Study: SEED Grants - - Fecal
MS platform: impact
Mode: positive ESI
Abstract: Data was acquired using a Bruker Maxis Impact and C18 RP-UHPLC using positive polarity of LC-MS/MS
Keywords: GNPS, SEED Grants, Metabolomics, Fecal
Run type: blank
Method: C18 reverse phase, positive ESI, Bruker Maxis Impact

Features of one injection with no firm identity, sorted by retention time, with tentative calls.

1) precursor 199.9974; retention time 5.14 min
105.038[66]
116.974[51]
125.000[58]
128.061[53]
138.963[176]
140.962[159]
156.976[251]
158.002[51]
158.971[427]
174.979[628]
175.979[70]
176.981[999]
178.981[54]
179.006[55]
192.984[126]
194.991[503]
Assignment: Reads as inorganic or metal-containing ion.

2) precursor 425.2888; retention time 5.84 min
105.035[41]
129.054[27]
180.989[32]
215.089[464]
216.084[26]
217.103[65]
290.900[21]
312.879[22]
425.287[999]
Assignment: C22H42NaO6+; most likely C22H42O6 as [M+Na]+. No structure assigned.
Fragment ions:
- 425.287 C22H42NaO6+ (precursor)
- 215.089 C8H16NaO5+
- 105.035 C7H5O+

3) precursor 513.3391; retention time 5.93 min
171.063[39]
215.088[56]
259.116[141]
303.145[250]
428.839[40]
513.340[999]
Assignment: C26H50NaO8+; most likely C26H50O8 as [M+Na]+. No structure assigned. This scan alone may not settle the call.
Fragment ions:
- 513.340 C26H50NaO8+ (precursor)
- 171.063 C6H12NaO4+

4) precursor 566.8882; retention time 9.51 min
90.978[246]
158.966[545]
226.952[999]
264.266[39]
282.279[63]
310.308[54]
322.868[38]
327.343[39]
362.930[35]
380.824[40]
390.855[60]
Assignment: Reads as inorganic or metal-containing ion.

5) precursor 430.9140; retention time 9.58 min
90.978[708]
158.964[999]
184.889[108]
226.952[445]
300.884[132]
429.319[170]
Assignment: Likely salt cluster ion: C6H6O12Na7+.

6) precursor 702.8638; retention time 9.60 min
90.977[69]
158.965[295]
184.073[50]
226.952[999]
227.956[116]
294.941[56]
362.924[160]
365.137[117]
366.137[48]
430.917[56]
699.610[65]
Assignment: Likely salt cluster ion: C7H14O21P2Na9+.

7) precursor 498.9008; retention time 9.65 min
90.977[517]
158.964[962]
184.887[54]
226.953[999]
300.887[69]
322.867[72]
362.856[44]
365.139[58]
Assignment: Likely salt cluster ion: C7H3O10F6Na6+.

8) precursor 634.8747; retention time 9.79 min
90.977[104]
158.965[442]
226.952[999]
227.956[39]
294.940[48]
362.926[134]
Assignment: Reads as inorganic or metal-containing ion.

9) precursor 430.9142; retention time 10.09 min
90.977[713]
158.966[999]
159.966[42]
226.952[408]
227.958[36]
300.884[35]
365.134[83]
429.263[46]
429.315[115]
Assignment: Reads as inorganic or metal-containing ion.

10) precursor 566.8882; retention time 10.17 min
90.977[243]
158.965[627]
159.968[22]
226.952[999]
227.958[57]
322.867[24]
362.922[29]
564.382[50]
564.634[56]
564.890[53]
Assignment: Reads as inorganic or metal-containing ion.

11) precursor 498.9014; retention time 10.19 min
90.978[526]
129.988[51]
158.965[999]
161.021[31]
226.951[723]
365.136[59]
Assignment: Likely salt cluster ion: C7H3O10F6Na6+.

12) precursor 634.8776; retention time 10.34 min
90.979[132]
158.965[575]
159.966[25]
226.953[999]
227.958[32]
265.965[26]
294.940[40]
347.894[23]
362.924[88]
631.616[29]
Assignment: Reads as inorganic or metal-containing ion.

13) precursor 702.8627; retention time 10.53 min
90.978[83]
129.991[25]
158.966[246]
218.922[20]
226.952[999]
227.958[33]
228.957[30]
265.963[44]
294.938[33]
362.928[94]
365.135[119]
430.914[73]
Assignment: Likely salt cluster ion: C7H14O21P2Na9+.

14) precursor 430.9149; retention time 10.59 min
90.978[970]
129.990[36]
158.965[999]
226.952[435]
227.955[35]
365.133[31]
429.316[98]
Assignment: Reads as inorganic or metal-containing ion.

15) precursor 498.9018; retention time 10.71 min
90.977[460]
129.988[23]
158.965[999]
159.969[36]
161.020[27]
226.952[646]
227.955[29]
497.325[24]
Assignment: Likely salt cluster ion: C7H3O10F6Na6+.

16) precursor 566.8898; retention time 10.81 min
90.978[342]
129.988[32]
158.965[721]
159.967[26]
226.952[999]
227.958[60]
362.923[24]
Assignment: Reads as inorganic or metal-containing ion.

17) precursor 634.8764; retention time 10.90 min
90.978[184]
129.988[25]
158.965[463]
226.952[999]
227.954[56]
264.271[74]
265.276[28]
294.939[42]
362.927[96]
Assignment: Reads as inorganic or metal-containing ion.

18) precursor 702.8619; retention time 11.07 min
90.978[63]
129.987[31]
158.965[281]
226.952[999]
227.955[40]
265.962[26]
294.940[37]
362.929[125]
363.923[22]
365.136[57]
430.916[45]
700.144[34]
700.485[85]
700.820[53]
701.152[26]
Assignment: Likely salt cluster ion: C7H14O21P2Na9+.

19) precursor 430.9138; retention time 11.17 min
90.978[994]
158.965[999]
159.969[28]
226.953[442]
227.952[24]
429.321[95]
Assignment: Reads as inorganic or metal-containing ion.

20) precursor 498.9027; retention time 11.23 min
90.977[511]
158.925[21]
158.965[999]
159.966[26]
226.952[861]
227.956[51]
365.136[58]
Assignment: Likely salt cluster ion: C7H3O10F6Na6+.

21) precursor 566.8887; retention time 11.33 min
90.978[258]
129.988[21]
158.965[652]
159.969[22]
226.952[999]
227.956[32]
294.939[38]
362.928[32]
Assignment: Reads as inorganic or metal-containing ion.

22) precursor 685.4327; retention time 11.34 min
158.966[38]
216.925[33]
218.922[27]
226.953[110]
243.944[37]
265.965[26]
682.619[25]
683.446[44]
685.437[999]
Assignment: Ion formula probably C42H63NaO4P+. Another ion of the same compound would help confirm this.

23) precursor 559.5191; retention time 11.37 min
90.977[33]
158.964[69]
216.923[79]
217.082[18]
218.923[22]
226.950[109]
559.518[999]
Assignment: Reads as inorganic or metal-containing ion.

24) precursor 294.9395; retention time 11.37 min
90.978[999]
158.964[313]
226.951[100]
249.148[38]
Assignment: Reads as inorganic or metal-containing ion.

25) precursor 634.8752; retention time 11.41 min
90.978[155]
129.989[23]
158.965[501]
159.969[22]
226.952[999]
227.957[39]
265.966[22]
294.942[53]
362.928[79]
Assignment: Reads as inorganic or metal-containing ion.
